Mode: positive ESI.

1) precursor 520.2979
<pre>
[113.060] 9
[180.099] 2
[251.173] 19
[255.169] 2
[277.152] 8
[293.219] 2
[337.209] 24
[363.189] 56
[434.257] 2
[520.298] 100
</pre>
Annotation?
Tentative composition C25H43N3NaO7+. Retention 281 s.
Peak formulas, by exact mass: 520.298 = precursor; 363.189 = C17H28N2NaO5+; 337.209 = C16H30N2NaO4+; 277.152 = C13H22N2NaO3+; 251.173 = C12H24N2NaO2+; 180.099 = C8H15NNaO2+; 113.060 = C6H9O2+

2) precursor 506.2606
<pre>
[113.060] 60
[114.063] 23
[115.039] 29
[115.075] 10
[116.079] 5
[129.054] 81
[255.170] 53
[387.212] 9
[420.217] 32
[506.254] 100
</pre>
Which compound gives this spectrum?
Small ions: 129.054 C6H9O3+, 115.075 C6H11O2+, 115.039 C5H7O3+, 113.060 C6H9O2+. Retention 290 s.

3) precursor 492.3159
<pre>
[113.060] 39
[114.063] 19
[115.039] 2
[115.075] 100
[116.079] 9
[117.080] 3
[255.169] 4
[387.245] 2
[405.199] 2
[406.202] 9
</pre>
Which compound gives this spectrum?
Small ions: 115.075 C6H11O2+, 113.060 C6H9O2+. Retention 292 s.

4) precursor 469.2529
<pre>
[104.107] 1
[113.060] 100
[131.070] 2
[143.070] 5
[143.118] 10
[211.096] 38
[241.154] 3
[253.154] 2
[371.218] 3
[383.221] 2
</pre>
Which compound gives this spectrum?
Ranked ion formulas (unconfirmed): C23H37N2O8+ (96% of fragment height). If C23H37N2O8+: fragments: 211.096 C11H15O4+, 143.118 C7H15N2O+, 143.070 C7H11O3+, 113.060 C6H9O2+. Retention 293 s.

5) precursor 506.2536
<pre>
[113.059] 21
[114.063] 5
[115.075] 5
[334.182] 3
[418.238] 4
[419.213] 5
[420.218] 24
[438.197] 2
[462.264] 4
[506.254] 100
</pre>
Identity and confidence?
Mass differences fit CO2 to 462.264. Small ions: 115.075 C6H11O2+, 113.059 C6H9O2+. Retention 294 s.

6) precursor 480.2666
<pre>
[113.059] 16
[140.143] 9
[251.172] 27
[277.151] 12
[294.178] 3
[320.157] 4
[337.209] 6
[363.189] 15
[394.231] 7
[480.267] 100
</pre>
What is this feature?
Tentative composition C22H39N3NaO7+. Retention 300 s.
Structure candidates for C22H39N3O7 [M+Na]+, most likely first: 14% CC(C)C(NC(=O)OC(C)(C)C)C(=O)NCC1CCC(C(=O)NC(C(=O)O)C(C)O)CC1; 86% other
Peak formulas, by exact mass: 480.267 = precursor; 394.231 = C18H33N3NaO5+ (C4H6O2 lost); 363.189 = C17H28N2NaO5+; 337.209 = C16H30N2NaO4+; 320.157 = C14H23N3NaO4+; 294.178 = C13H25N3NaO3+; 277.151 = C13H22N2NaO3+; 251.172 = C12H24N2NaO2+; 140.143 = C9H18N+; 113.059 = C6H9O2+

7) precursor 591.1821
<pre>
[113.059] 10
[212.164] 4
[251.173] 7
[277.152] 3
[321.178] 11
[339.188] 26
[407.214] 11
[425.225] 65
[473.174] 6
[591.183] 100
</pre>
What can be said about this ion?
Ranked ion formulas (unconfirmed): C28H35N2O8S2+ (97% of fragment height). Small ions: 113.059 C6H9O2+. Retention 300 s.

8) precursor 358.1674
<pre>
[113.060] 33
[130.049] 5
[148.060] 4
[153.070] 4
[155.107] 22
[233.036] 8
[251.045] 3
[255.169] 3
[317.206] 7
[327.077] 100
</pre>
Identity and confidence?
Small ions: 155.107 C9H15O2+, 113.060 C6H9O2+. Retention 302 s.

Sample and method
Sample origin: Homo sapiens
Mass spectrometer: Q Exactive
Clinical group: no disease reported
Extract: methanol-water (1:1)
Method: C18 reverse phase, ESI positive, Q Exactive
Material: tooth powder
Project: phase2 1000 teeth
MassIVE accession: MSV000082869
